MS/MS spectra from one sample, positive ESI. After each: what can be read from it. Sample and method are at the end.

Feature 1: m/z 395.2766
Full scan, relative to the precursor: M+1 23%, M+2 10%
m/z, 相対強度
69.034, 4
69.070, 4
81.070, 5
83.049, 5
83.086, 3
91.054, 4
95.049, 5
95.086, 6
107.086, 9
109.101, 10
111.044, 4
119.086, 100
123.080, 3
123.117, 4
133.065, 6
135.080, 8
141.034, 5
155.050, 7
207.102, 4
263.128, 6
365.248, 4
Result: Best ion formula, uncertain: C21H40NaO5+. Eluted at 10.6 min. Energy setting: 35.

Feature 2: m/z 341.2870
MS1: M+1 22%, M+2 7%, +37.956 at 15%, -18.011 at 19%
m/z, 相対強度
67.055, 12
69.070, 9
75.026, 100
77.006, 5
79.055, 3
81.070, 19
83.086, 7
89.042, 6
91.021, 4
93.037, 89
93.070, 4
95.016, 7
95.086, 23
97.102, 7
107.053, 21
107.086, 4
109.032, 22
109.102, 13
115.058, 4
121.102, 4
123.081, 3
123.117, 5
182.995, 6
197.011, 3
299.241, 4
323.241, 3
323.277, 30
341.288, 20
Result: Precursor loses H2O to 323.277. Tentative formulas, best first: C21H41OS+ 0.73. If C21H41OS+: main product ions: 323.277 C21H39S+, 95.086 C7H11+, 93.037 C3H9OS+, 75.026 C3H7S+. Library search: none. Eluted at 10.6 min. Energy setting: 35.

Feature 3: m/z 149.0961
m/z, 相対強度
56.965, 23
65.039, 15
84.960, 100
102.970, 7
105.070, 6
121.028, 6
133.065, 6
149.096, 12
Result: Fragments: 133.065 C9H9O+, 65.039 C5H5+. Best ion formula, uncertain: C10H13O+. Some main peaks are unassigned, so the spectrum may be mixed. The spectrum may be mixed. Eluted at 10.6 min. Energy setting: 35.

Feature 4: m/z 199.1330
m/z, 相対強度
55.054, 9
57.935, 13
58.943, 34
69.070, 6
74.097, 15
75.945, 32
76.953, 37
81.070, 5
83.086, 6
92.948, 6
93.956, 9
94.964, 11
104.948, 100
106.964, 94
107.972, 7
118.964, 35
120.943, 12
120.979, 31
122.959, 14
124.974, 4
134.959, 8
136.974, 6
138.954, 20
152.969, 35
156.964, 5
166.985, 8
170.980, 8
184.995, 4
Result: Best ion formula, uncertain: C11H19O3+. The call may need more than this one scan. Some main peaks are unassigned, so the spectrum may be mixed. The spectrum may be mixed. Eluted at 10.5 min. Energy setting: 35.

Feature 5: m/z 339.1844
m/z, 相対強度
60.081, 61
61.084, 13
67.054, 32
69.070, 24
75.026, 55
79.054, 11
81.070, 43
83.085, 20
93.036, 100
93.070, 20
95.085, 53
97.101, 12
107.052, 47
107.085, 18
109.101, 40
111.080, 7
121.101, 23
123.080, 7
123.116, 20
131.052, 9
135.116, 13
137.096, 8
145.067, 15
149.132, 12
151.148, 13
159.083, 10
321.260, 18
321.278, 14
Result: By mass alone: 109.101 C8H13+, 95.085 C7H11+, 81.070 C6H9+, 67.054 C5H7+, 60.081 C3H10N+. No formula scored well. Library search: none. Eluted at 10.6 min. Energy setting: 35.

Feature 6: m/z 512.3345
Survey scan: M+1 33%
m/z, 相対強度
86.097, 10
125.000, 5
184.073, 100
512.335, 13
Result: Fragments: 184.073 C5H15NO4P+, 125.000 C2H6O4P+, 86.097 C5H12N+. Tentatively the lipid LPC 16:0;O (C24H50NO8P, [M+H]+). Eluted at 10.6 min. Energy setting: 35.

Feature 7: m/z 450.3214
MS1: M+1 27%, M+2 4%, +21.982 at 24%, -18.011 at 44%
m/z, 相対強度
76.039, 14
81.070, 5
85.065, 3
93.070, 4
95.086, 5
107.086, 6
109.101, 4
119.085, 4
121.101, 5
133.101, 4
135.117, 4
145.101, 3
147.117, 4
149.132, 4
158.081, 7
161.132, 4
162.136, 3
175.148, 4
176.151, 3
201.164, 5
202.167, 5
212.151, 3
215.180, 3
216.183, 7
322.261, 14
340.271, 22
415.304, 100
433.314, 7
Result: Peaks explained: 201.164 C15H21+, 158.081 C7H12NO3+, 121.101 C9H13+, 107.086 C8H11+, 81.070 C6H9+, 76.039 C2H6NO2+. Composition C26H44NO5+; not identified further. Some main peaks are unassigned, so the spectrum may be mixed. Eluted at 10.6 min. Energy setting: 35.

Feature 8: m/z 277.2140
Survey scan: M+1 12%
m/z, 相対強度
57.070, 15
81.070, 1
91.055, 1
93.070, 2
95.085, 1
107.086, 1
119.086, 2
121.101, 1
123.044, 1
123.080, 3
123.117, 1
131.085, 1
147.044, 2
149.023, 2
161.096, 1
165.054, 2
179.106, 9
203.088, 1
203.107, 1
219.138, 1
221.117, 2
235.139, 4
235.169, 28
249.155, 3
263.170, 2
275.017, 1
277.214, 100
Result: By mass alone: 95.085 C7H11+, 57.070 C4H9+. No formula scored well. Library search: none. Eluted at 10.5 min. Energy setting: 35.

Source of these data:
Instrument: Thermo Orbitrap ID-X tribrid
Study design: Plasma metabolomics of adult COVID-19 patients to find metabolite changes linked to disease severity (non-severe outpatients versus severe hospitalized patients).
Run type: pooled QC
Sample: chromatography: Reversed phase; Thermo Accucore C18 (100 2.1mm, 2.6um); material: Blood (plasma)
Data set: Metabolomics of COVID patients
